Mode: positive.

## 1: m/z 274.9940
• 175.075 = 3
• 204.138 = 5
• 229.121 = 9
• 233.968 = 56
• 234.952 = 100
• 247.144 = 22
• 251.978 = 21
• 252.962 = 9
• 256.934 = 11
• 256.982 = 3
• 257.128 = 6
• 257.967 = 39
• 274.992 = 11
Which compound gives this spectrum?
Reads as inorganic or metal-containing ion. Retention time: 2.7 min.

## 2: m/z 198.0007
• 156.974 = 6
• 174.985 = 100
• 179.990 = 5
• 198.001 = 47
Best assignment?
Reads as metal adduct ion. Retention time: 2.4 min.

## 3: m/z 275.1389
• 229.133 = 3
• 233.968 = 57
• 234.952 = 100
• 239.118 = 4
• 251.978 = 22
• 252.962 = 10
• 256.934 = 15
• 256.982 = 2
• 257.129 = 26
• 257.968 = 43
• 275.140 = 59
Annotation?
Best ion formula, uncertain: C15H19N2O3+. Another ion of the same compound would help confirm this. Some main peaks are unassigned, so the spectrum may be mixed. Retention time: 2.3 min.

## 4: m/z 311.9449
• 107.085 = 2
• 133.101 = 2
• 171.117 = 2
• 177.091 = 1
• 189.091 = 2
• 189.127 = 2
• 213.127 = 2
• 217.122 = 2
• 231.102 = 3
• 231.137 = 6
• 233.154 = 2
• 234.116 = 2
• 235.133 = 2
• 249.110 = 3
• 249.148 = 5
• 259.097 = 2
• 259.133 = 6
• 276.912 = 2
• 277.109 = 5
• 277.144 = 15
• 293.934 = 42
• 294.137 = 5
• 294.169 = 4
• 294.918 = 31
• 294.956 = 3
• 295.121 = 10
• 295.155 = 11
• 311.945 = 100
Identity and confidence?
Mass differences fit NH3 to 294.918, H2O to 293.934. Retention time: 2.4 min.

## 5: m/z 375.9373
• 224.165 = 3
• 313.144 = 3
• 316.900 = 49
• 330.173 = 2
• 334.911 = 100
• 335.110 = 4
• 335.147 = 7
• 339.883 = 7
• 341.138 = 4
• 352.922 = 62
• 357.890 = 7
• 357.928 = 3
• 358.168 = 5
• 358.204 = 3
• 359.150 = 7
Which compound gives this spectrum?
Reads as inorganic or metal-containing ion. Retention time: 2.8 min.

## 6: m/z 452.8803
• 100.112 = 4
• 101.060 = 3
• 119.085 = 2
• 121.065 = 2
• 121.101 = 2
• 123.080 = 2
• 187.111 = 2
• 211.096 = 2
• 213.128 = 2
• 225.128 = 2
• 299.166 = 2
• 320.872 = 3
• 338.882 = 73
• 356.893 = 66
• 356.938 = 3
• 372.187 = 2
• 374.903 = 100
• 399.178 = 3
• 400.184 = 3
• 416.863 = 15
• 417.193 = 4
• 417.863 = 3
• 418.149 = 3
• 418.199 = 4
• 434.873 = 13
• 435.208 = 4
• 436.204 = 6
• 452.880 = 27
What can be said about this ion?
Reads as inorganic or metal-containing ion. Retention time: 2.7 min.

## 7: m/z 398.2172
• 215.107 = 20 [C14H15O2+ (loss of C6H17NO5)]
• 243.138 = 16
• 257.117 = 17
• 257.154 = 19 [C17H21O2+ (loss of C3H11NO5)]
• 271.133 = 16 [C17H19O3+ (loss of C3H13NO4)]
• 275.128 = 19
• 281.153 = 21 [C19H21O2+ (loss of CH11NO5)]
• 285.112 = 15 [C17H17O4+ (loss of C3H15NO3)]
• 285.148 = 22 [C18H21O3+ (loss of C2H11NO4)]
• 299.128 = 21 [C18H19O4+ (loss of C2H13NO3)]
• 299.164 = 38 [C19H23O3+ (loss of CH9NO4)]
• 303.159 = 26 [C18H23O4+ (loss of C2H9NO3)]
• 317.138 = 41 [C18H21O5+ (loss of C2H11NO2)]
• 317.175 = 50 [C19H25O4+ (loss of CH7NO3)]
• 321.170 = 21 [C18H25O5+ (loss of C2H7NO2)]
• 327.159 = 31 [C20H23O4+ (loss of H9NO3)]
• 335.149 = 50 [C18H23O6+ (loss of C2H9NO)]
• 335.185 = 20 [C19H27O5+ (loss of CH5NO2)]
• 345.133 = 44
• 345.170 = 64 [C20H25O5+ (loss of 2 H2O + NH3)]
• 349.128 = 20
• 357.131 = 46
• 357.168 = 17
• 363.143 = 100
• 363.181 = 98 [C20H27O6+ (loss of H2O + NH3)]
• 381.153 = 91
• 381.192 = 52 [C20H29O7+ (loss of NH3)]
• 398.212 = 38
Identity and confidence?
C20H32NO7+; most likely C20H28O7 as [M+NH4]+. No structure assigned. Retention time: 2.4 min.

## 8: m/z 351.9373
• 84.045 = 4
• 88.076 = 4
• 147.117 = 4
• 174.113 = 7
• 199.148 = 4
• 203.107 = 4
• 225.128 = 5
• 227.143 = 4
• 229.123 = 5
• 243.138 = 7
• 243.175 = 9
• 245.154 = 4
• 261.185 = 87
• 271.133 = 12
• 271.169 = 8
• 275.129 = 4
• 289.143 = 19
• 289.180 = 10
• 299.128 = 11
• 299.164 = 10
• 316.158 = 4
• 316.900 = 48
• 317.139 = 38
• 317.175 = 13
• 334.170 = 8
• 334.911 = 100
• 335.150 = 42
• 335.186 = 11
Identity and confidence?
Mass differences fit NH3 to 334.911, H2O + NH3 to 316.900. Retention time: 2.6 min.

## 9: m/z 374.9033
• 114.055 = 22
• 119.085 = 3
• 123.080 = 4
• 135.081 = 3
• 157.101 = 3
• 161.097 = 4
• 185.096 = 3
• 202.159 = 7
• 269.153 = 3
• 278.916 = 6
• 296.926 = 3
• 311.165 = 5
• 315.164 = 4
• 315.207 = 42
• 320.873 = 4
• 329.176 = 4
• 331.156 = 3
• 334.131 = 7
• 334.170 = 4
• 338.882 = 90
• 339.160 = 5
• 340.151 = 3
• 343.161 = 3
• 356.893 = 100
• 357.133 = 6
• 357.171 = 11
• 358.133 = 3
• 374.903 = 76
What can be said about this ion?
Reads as inorganic or metal-containing ion. Retention time: 2.8 min.

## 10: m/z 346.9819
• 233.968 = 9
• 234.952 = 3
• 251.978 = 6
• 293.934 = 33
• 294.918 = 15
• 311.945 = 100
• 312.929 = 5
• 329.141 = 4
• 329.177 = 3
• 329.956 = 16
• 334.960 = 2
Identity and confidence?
Reads as inorganic or metal-containing ion. Retention time: 2.7 min.

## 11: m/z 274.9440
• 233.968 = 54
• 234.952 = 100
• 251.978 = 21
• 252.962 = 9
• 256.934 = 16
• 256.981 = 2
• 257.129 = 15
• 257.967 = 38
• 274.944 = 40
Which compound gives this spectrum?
Reads as inorganic or metal-containing ion. Retention time: 2.5 min.

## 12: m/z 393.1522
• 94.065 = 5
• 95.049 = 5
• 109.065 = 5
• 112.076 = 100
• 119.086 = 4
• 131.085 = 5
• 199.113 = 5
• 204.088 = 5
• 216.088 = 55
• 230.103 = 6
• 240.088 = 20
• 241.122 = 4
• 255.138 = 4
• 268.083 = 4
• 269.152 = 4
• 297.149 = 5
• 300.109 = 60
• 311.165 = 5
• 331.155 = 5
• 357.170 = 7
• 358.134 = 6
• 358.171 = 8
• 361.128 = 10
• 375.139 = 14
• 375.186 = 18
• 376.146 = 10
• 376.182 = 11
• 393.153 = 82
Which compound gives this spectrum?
By mass alone: 112.076 C6H10NO+, 109.065 C7H9O+, 94.065 C6H8N+. Retention time: 2.4 min.

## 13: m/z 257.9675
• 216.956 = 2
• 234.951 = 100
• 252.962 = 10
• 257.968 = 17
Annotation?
Reads as inorganic or metal-containing ion. Retention time: 2.3 min.

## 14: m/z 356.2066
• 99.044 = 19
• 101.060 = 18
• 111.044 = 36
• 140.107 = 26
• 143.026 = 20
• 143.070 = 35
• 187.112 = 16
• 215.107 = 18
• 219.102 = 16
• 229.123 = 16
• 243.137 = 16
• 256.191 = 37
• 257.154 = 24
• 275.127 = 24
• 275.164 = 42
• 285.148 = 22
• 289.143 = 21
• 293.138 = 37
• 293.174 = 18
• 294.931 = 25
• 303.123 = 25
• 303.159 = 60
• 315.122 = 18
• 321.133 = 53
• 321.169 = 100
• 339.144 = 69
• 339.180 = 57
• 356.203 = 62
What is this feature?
Mass differences fit NH3 to 339.180, H2O + NH3 to 321.169. By mass alone: 143.070 C7H11O3+, 140.107 C8H14NO+, 111.044 C6H7O2+, 101.060 C5H9O2+, 99.044 C5H7O2+. Retention time: 2.6 min.

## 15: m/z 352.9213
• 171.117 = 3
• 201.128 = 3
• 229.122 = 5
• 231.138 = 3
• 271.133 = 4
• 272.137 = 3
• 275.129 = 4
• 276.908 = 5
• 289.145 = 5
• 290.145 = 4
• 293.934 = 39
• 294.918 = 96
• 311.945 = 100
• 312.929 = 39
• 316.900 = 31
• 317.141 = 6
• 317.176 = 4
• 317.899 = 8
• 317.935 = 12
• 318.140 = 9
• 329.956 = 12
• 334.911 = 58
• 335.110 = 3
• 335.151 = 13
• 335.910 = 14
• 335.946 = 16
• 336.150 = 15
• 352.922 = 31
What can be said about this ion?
Reads as inorganic or metal-containing ion. Retention time: 2.1 min.

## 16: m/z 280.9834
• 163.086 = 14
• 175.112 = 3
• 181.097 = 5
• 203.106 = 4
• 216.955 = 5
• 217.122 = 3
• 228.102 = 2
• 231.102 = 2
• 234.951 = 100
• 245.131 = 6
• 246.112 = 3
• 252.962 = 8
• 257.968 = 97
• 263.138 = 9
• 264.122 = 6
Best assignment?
Reads as inorganic or metal-containing ion. This scan alone may not settle the call. Retention time: 2.8 min.

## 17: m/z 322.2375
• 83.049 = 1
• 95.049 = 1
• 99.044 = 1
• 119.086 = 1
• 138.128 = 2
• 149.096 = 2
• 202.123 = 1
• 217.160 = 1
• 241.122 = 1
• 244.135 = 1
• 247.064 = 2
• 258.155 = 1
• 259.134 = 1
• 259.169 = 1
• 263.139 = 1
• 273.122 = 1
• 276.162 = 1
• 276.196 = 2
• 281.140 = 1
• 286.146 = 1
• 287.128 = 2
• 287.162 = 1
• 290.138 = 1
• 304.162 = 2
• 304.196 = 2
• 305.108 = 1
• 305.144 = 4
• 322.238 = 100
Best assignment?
Best ion formula, uncertain: C19H32NO3+. Retention time: 2.8 min.

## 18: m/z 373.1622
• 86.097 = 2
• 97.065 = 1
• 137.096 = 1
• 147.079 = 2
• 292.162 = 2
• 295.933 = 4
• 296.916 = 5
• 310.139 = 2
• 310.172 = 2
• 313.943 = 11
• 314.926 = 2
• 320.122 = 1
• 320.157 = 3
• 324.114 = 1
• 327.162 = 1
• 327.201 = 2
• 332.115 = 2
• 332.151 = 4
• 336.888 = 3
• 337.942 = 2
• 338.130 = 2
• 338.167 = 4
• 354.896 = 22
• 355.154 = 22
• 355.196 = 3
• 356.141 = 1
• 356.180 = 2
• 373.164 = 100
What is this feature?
C19H26NaO6+; most likely C19H26O6 as [M+Na]+. No structure assigned. Retention time: 2.3 min.

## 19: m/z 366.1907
• 119.085 = 7 [C9H11+]
• 157.101 = 7 [C12H13+]
• 174.113 = 6 [C8H16NO3+ (loss of C11H12O3)]
• 185.132 = 6 [C14H17+ (loss of C5H11NO6)]
• 188.128 = 13 [C9H18NO3+ (loss of C10H10O3)]
• 229.123 = 6 [C15H17O2+ (loss of C4H11NO4)]
• 239.143 = 7 [C17H19O+ (loss of C2H9NO5)]
• 243.138 = 12 [C16H19O2+ (loss of C3H9NO4)]
• 257.154 = 19 [C17H21O2+ (loss of C2H7NO4)]
• 259.170 = 7 [C17H23O2+ (loss of C2H5NO4)]
• 267.138 = 10 [C18H19O2+ (loss of CH9NO4)]
• 271.134 = 8 [C17H19O3+ (loss of C2H9NO3)]
• 285.149 = 32 [C18H21O3+ (loss of CH7NO3)]
• 285.185 = 8
• 287.164 = 7 [C18H23O3+ (loss of CH5NO3)]
• 289.145 = 9
• 303.159 = 50 [C18H23O4+ (loss of CH5NO2)]
• 313.144 = 24 [C19H21O4+ (loss of 2 H2O + NH3)]
• 313.179 = 9
• 331.121 = 6
• 331.154 = 85 [C19H23O5+ (loss of H2O + NH3)]
• 331.190 = 16
• 348.148 = 6
• 348.186 = 13
• 349.135 = 11
• 349.166 = 100
• 349.200 = 7
• 366.193 = 72 [C19H28NO6+ precursor]
Identity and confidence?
C19H28NO6+; most likely C19H24O6 as [M+NH4]+. No structure assigned. Retention time: 2.8 min.

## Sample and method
Source given for the study: environmental samples
MS platform: Q Exactive
Method: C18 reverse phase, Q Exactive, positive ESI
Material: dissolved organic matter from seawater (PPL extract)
Extract: solid phase extraction (PPL), methanol
Project: Lab ETNP 2017 and 2018
Keywords: DOM, marine metabolomes
Repository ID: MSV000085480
